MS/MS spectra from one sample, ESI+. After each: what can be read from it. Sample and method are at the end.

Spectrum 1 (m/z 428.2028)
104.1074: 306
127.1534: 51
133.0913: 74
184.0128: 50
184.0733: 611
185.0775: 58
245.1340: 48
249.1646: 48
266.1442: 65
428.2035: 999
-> By mass alone: 104.1074 C5H14NO+. No confident formula. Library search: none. tR 2.7 min.

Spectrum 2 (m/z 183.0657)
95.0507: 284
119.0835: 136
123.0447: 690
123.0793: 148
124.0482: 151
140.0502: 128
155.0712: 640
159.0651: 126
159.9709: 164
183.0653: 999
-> The ion is C9H11O4+. tR 2.7 min.

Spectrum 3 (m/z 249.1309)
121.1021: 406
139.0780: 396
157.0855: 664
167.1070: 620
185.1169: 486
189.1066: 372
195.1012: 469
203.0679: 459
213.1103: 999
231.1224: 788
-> Neutral losses: 2 H2O to 213.1103. By mass alone: 121.1021 C9H13+. No confident formula. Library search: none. tR 2.7 min.

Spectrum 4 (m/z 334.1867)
149.0597: 254 C9H9O2+
150.0636: 273
154.1221: 384 C9H16NO+
158.1163: 237 C8H16NO2+
172.1343: 999 C9H18NO2+
250.0848: 179
274.1623: 137
315.1175: 122
316.2168: 135
334.1891: 612 C15H28NO7+ precursor
-> Best ion formula, uncertain: C15H28NO7+. Confidence 0.78. tR 2.7 min.

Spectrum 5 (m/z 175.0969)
83.0846: 175 C6H11+ (C2H4O4 lost)
111.0803: 176 C7H11O+ (CH2O2 + H2O lost)
113.0261: 99
129.0918: 251 C7H13O2+ (CH2O2 lost)
129.1139: 110
139.0753: 287 C8H11O2+ (2 H2O lost)
154.0602: 289
157.0847: 999 C8H13O3+ (H2O lost)
158.0902: 195
175.0961: 716 C8H15O4+ precursor
-> Ion C8H15O4+, likely [M+H]+ of C8H14O4; structure open. Confidence 0.80. tR 2.8 min.

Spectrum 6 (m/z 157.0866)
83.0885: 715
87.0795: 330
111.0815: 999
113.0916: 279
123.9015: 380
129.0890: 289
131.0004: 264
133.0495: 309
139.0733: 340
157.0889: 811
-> Neutral losses: CH2O2 to 111.0815. By mass alone: 111.0815 C7H11O+. No confident formula. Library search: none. tR 2.8 min.

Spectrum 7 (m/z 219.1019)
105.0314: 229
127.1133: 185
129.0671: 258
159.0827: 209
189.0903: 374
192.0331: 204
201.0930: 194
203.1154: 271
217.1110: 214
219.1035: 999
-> Best ion formula, uncertain: C13H15O3+. Some main peaks are unassigned, so the spectrum may be mixed. tR 2.8 min.

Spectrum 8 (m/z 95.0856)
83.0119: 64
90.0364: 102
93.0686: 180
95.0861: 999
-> The ion is C7H11+. tR 2.8 min.

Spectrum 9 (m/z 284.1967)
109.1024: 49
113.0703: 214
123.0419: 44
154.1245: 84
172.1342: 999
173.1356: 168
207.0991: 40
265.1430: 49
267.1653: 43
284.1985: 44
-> Tentative formulas, best first: C14H26N3O3+ (score 0.13, explains 50%). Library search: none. tR 2.9 min.

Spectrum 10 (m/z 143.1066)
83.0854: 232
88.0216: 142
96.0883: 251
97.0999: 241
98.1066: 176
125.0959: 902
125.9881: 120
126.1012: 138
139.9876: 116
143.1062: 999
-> The ion is C8H15O2+. tR 2.9 min.

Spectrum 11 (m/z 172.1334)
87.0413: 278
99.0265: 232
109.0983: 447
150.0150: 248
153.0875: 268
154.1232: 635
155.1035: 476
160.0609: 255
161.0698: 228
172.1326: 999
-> Ion C9H18NO2+, likely [M+H]+ of C9H17NO2; structure open. Some main peaks are unassigned, so the spectrum may be mixed. tR 2.9 min.

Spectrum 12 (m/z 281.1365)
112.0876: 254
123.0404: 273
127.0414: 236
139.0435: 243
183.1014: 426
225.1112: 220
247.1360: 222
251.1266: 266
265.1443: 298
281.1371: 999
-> Best ion formula, uncertain: C15H21O5+. A better scan would help confirm this. Some main peaks are unassigned, so the spectrum may be mixed. tR 2.9 min.

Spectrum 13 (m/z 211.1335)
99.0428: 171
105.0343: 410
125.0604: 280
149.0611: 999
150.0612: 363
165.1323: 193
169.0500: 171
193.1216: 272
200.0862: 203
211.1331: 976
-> The ion is C12H19O3+. Some main peaks are unassigned, so the spectrum may be mixed. tR 2.9 min.

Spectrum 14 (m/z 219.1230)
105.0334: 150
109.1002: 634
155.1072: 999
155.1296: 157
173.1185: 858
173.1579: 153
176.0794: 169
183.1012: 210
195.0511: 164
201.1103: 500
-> Neutral losses: 2 H2O to 183.1012, CH2O2 to 173.1185, CH2O2 + H2O to 155.1072. Tentative formulas, best first: C10H19O5+ (score 0.82, explains 37%). The first would be C10H18O5 as [M+H]+. Assuming C10H19O5+: fragment formulas: 183.1012 C10H15O3+, 173.1185 C9H17O3+, 155.1072 C9H15O2+, 109.1002 C8H13+, 105.0334 C7H5O+. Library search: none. tR 2.9 min.

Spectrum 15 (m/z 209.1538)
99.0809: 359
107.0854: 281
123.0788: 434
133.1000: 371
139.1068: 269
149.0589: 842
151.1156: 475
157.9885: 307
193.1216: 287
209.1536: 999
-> Best ion formula, uncertain: C13H21O2+. Some main peaks are unassigned, so the spectrum may be mixed. tR 3.0 min.

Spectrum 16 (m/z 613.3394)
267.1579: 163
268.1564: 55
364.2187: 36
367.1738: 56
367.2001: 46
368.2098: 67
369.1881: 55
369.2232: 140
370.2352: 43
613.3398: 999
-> Best ion formula, uncertain: C26H54NaO14+. This ion alone may not settle the call. tR 3.0 min.

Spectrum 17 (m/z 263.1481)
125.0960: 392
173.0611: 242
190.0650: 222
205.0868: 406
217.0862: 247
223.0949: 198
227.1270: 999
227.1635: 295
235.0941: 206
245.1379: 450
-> The ion is C12H23O6+. A better scan would help confirm this. Some main peaks are unassigned, so the spectrum may be mixed. tR 3.1 min.

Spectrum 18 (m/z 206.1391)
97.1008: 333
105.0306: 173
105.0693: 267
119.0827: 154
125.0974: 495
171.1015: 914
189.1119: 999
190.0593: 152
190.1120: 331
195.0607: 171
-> The ion is C9H20NO4+. Some main peaks are unassigned, so the spectrum may be mixed. tR 3.2 min.

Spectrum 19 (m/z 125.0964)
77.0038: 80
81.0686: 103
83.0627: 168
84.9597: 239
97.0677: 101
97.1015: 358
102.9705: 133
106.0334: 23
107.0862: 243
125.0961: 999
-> Ion C8H13O+, likely [M+H]+ of C8H12O; structure open. tR 3.2 min.

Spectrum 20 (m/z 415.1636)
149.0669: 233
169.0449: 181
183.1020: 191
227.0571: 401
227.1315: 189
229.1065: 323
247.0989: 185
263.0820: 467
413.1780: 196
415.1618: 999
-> No confident formula. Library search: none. tR 3.2 min.

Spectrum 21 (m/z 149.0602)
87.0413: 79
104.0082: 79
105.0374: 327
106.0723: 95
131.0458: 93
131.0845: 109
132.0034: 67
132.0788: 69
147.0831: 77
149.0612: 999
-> Best ion formula, uncertain: C9H9O2+. tR 3.3 min.

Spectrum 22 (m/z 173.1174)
83.0861: 57 C6H11+ (C3H6O3 lost)
95.0877: 69
109.1015: 878 C8H13+ (CH2O2 + H2O lost)
110.1038: 277
119.0854: 119 C9H11+ (3 H2O lost)
137.0938: 119
150.0121: 62
155.1072: 983 C9H15O2+ (H2O lost)
156.1084: 188
173.1173: 999 C9H17O3+ precursor
-> Ion C9H17O3+, likely [M+H]+ of C9H16O3; structure open. A better scan would help confirm this. Confidence 0.89. tR 3.4 min.
Possible structures for C9H16O3 [M+H]+ (probability): 4-oxononanoic acid, CCCCCC(=O)CCC(=O)O 0.18; 6-(2-hydroxybutyl)oxan-2-one, CCC(O)CC1CCCC(=O)O1 0.05; not listed 0.77

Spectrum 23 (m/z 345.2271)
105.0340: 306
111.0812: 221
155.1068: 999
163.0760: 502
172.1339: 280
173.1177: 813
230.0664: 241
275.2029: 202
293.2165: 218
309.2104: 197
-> The ion at 173.1177 would be the monomer if this is a proton-bound dimer. No confident formula. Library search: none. tR 3.4 min.

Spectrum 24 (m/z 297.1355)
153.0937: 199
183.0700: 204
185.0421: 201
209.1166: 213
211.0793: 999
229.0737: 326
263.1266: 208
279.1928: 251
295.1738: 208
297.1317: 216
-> Neutral losses: C5H8 to 229.0737. No confident formula. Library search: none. tR 3.5 min.

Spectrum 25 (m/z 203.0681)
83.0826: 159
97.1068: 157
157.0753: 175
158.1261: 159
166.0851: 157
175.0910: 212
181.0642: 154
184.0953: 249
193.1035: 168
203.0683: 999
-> The ion is C10H12NaO3+. This ion alone may not settle the call. Some main peaks are unassigned, so the spectrum may be mixed. tR 3.5 min.

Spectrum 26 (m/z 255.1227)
105.0318: 248
109.1058: 120
149.0604: 999 C9H9O2+
150.0637: 131
163.0758: 409 C10H11O2+ (C3H8O3 lost)
169.0852: 193 C9H13O3+ (C4H6O2 lost)
179.0724: 136
195.1009: 180 C11H15O3+ (C2H4O2 lost)
237.1122: 125 C13H17O4+ (H2O lost)
237.1472: 141
-> Best ion formula, uncertain: C13H19O5+. Confidence 0.59. tR 3.5 min.
Possible structures for C13H18O5 [M+H]+ (probability): 2-[2-(2-hydroxyethoxy)ethoxy]ethyl benzoate, O=C(OCCOCCOCCO)c1ccccc1 0.20; not listed 0.80

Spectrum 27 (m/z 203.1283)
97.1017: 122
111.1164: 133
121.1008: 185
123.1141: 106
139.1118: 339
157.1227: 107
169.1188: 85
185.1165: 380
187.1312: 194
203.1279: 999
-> The ion is C10H19O4+. tR 3.6 min.

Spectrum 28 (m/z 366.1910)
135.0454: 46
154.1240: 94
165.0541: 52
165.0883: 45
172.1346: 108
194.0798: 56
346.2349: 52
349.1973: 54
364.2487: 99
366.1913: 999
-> By mass alone: 172.1346 C9H18NO2+, 154.1240 C9H16NO+. No confident formula. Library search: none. tR 3.7 min.

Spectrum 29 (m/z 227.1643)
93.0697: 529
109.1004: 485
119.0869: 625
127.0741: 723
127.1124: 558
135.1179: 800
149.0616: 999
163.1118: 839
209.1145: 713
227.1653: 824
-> Best ion formula, uncertain: C13H23O3+. tR 3.7 min.

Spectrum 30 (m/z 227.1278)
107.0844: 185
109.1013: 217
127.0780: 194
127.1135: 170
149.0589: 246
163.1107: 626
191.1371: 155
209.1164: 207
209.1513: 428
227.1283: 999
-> The ion is C12H19O4+. tR 3.7 min.

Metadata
Organism or sample type: Homo sapiens
Instrument: maXis (Bruker Daltonics maXis series)
Preparation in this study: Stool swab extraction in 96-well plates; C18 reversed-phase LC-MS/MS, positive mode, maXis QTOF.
Material: human stool
Project: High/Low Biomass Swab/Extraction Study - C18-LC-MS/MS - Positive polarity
Keywords: HighBiomass, LowBiomass
MassIVE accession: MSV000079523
